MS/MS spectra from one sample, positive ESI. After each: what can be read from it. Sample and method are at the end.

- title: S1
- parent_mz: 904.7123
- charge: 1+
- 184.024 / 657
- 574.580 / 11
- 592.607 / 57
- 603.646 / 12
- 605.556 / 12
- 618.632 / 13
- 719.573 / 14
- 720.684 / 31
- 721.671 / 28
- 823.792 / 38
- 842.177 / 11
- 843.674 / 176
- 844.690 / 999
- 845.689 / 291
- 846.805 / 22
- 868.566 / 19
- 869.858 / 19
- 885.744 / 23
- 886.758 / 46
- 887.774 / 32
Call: Best ion formula, uncertain: C54H99NO7P+. This scan alone may not settle the call. Retention time: 23.9 min.

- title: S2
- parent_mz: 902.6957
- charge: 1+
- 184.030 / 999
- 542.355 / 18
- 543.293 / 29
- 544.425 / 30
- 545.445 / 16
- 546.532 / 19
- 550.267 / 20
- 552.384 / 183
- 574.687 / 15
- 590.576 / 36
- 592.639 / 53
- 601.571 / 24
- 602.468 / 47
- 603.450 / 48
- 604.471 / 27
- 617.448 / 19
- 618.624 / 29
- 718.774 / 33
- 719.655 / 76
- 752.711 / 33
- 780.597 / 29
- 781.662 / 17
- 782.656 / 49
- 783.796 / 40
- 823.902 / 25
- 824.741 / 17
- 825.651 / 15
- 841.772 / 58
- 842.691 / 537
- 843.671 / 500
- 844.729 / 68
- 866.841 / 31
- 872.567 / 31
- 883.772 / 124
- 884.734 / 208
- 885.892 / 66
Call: Best ion formula, uncertain: C54H97NO7P+. This scan alone may not settle the call. Confidence 0.71. Retention time: 23.7 min.
Annotated peaks: 592.639 C40H82NO+; 602.468 C37H65NO3P+; 782.656 C50H89NO3P+; 842.691 C53H95O5P+•

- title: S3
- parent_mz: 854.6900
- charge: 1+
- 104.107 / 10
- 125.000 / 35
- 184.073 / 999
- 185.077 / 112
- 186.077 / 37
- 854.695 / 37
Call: Likely the lipid PC O-42:4 (C50H94NO7P, [M+H]+). The selected precursor is its M+2 isotope peak. Confidence 0.75. Retention time: 23.9 min.

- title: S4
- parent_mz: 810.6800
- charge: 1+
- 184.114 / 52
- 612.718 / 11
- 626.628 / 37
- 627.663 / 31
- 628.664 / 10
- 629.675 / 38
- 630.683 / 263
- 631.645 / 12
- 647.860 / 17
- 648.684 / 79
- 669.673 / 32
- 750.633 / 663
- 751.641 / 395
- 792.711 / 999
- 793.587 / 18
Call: Best ion formula, uncertain: C48H92NO8+. This scan alone may not settle the call. Retention time: 23.5 min.

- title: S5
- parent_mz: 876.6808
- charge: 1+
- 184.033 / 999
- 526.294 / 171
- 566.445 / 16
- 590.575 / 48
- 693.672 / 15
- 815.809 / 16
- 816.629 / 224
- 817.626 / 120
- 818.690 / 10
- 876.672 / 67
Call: Best ion formula, uncertain: C52H95NO7P+. This scan alone may not settle the call. Much of the strong signal is not assigned to this ion. Retention time: 23.6 min.

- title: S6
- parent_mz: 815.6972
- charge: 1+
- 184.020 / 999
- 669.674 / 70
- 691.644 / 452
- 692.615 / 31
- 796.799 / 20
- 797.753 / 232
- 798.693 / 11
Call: Best ion formula, uncertain: C47H96N2O6P+. Retention time: 23.9 min.

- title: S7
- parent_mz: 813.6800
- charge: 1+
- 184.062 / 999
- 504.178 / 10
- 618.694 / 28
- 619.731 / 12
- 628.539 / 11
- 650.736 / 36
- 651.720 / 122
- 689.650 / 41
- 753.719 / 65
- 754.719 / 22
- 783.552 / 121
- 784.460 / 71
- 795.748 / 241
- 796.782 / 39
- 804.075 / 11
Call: Best ion formula, uncertain: C47H94N2O6P+. This scan alone may not settle the call. Retention time: 23.7 min.

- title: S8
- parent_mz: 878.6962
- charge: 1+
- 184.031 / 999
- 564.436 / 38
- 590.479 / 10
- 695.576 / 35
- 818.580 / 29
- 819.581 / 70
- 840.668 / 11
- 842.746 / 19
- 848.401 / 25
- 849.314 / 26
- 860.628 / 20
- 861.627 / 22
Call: A weak lead: PC O-44:5, C52H96NO7P, [M+H]+. Another ion of the same compound would help confirm this. Confidence 0.60. Retention time: 23.5 min.

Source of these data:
Organism or sample type: Homo sapiens
MS platform: LTQ Velos ETD
Study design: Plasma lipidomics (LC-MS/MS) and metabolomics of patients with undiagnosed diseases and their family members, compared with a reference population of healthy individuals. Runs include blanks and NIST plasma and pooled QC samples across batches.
Material: blood plasma
Clinical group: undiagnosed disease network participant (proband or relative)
Method: LC-MS/MS lipidomics, positive mode
Study: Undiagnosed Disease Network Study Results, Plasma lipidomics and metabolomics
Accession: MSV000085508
